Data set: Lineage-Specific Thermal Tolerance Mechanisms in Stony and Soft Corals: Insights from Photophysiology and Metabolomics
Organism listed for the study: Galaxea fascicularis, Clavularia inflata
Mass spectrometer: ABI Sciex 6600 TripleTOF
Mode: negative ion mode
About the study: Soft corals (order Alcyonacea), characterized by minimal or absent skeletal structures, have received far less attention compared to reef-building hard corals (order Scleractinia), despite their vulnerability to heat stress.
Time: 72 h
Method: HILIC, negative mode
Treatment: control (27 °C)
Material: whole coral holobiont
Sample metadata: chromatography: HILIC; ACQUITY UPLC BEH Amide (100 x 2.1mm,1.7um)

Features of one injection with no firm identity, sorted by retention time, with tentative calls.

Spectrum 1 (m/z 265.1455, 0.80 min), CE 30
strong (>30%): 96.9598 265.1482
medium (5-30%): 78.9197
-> Likely Dodecyl sulfate, CCCCCCCCCCCCOS(=O)(=O)O or a close isomer (C12H26O4S, [M-H]-). Likely class: Organic sulfuric acids and derivatives. This scan alone may not settle the call.
Structure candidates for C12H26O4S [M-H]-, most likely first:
Dodecyl sulfate, CCCCCCCCCCCCOS(=O)(=O)O: 0.74
something else: 0.26

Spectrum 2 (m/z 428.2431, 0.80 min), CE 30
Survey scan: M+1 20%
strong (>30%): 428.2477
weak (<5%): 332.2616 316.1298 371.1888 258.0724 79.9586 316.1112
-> Ion formula C20H39NNaO5S-; adduct and structure open. This ion alone may not settle the call.

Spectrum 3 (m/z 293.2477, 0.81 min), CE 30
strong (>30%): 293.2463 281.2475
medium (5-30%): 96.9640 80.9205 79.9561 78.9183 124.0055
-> Tentatively the lipid FA 18:2 methyl ester (C19H34O2, [M-H]-).

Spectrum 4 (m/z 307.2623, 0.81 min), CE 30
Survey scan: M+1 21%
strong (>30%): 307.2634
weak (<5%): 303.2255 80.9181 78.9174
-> Tentative composition C20H35O2-.

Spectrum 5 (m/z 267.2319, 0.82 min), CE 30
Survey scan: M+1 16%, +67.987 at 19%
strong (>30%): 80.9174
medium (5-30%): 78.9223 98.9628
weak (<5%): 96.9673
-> Tentative composition C17H31O2-. Some main peaks are unassigned, so the spectrum may be mixed.

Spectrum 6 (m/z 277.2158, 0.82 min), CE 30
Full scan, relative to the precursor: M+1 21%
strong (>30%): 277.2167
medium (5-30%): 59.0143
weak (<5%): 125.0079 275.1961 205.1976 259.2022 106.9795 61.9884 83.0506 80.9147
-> Peaks explained: 83.0506 C5H7O-, 59.0143 C2H3O2-. Ion formula C18H29O2-; adduct and structure open.

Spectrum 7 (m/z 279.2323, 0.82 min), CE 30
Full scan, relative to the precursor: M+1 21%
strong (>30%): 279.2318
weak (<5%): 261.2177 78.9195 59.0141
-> Tentative composition C18H31O2-.

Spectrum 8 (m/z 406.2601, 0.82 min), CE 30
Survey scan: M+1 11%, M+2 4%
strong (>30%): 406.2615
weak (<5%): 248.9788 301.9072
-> Ion formula C20H40NO5S-; adduct and structure open. This scan alone may not settle the call.

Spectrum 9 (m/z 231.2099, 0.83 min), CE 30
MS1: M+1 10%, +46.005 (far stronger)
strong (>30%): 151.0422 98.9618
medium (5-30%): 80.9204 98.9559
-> Tentative composition C17H27-. This ion alone may not settle the call. Some main peaks are unassigned, so the spectrum may be mixed.

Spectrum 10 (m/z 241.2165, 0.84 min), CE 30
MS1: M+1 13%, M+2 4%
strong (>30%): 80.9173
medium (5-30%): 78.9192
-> Ion formula C15H29O2-; adduct and structure open. Some main peaks are unassigned, so the spectrum may be mixed.

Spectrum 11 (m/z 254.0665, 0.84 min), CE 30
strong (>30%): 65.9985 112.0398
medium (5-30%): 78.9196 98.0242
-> Tentative composition C11H12NO6-. This scan alone may not settle the call. The spectrum may be mixed.

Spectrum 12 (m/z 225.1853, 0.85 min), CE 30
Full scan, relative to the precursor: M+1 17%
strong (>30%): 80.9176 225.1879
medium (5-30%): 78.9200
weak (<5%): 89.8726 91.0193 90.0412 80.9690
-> Tentative composition C14H25O2-. This scan alone may not settle the call. Some main peaks are unassigned, so the spectrum may be mixed.

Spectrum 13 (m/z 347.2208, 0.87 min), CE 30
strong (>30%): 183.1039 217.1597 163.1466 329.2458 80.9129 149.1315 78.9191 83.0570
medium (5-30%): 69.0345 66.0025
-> Assigned ions: 217.1597 C15H21O-, 183.1039 C10H15O3-, 69.0345 C4H5O-. Tentative composition C21H31O4-. The spectrum may be mixed.

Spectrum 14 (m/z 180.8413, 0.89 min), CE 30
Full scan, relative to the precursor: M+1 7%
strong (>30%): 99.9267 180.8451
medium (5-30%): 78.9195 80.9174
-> Reads as inorganic or metal-containing ion.

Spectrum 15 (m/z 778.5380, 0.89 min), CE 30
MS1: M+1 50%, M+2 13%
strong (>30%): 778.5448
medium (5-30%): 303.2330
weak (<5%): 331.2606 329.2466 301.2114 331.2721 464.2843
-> Main product ions: 329.2466 C22H33O2-, 303.2330 C20H31O2-. Likely formula C44H78NO8P ([M-H]-, ion C44H77NO8P-). Likely class: Glycerophospholipids.

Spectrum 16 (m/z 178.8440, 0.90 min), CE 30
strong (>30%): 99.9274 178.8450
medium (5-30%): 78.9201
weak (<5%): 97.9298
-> Reads as inorganic or metal-containing ion.

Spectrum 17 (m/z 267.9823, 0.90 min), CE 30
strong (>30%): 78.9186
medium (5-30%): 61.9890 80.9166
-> Reads as inorganic or metal-containing ion.

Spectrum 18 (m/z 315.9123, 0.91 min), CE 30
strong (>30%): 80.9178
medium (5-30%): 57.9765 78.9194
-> Reads as inorganic or metal-containing ion. The spectrum may be mixed.

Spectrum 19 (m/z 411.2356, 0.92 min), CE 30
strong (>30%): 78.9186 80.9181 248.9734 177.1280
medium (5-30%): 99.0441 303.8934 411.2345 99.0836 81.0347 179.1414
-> Tentative composition C22H35O7-. This scan alone may not settle the call. Some main peaks are unassigned, so the spectrum may be mixed.

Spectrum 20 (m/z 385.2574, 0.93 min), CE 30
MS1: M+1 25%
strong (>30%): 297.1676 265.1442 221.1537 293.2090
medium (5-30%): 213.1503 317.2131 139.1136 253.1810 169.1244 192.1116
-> By mass alone: 169.1244 C10H17O2-, 139.1136 C9H15O-.

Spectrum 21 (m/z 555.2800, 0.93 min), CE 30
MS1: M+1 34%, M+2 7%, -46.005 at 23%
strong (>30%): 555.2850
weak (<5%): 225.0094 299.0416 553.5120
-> Tentative composition C25H47O11S-. This scan alone may not settle the call.

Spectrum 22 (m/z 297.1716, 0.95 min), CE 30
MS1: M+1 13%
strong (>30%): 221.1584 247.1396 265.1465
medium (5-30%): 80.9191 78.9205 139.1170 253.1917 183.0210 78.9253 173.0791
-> Precursor loses CH4O to 265.1465. Ion formula C16H25O5-; adduct and structure open. This scan alone may not settle the call. Some main peaks are unassigned, so the spectrum may be mixed.

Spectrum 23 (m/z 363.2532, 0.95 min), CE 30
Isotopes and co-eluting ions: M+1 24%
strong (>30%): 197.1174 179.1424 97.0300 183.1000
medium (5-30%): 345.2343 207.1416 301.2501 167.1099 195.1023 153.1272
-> Ion formula C22H35O4-; adduct and structure open. This scan alone may not settle the call.

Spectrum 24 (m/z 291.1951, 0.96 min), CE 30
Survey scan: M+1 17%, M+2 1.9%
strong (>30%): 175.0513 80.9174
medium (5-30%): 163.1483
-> Tentative composition C18H27O3-. This scan alone may not settle the call. Some main peaks are unassigned, so the spectrum may be mixed.

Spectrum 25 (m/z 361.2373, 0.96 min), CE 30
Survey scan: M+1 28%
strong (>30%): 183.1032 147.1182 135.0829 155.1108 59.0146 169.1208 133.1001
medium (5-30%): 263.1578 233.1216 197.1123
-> Assigned ions: 183.1032 C10H15O3-, 147.1182 C11H15-. Ion formula C22H33O4-; adduct and structure open.

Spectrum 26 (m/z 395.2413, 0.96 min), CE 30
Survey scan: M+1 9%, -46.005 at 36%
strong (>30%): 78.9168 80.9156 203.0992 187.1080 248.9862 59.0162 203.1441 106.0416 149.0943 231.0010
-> Tentative composition C22H35O6-. This ion alone may not settle the call. Some main peaks are unassigned, so the spectrum may be mixed.

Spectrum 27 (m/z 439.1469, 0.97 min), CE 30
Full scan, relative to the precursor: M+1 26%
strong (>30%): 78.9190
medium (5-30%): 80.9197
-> Tentative composition C22H32BrO4-.

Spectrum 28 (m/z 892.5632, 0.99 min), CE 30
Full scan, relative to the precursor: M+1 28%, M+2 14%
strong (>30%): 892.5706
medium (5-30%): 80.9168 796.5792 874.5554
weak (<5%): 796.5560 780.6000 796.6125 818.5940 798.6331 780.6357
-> Precursor loses H2O to 874.5554. Tentative composition C47H84NNaO11P-. This ion alone may not settle the call.

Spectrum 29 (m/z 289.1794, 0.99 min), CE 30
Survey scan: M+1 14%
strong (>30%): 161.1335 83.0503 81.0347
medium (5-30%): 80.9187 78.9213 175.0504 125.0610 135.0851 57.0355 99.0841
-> Assigned ions: 161.1335 C12H17-, 125.0610 C7H9O2-, 83.0503 C5H7O-, 81.0347 C5H5O-. Tentatively the lipid FA 18:5;O (C18H26O3, [M-H]-).

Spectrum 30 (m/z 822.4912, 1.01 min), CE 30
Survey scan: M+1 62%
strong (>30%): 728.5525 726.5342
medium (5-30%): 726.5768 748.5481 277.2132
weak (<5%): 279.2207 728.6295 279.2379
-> Tentative composition C44H73NO11P-.
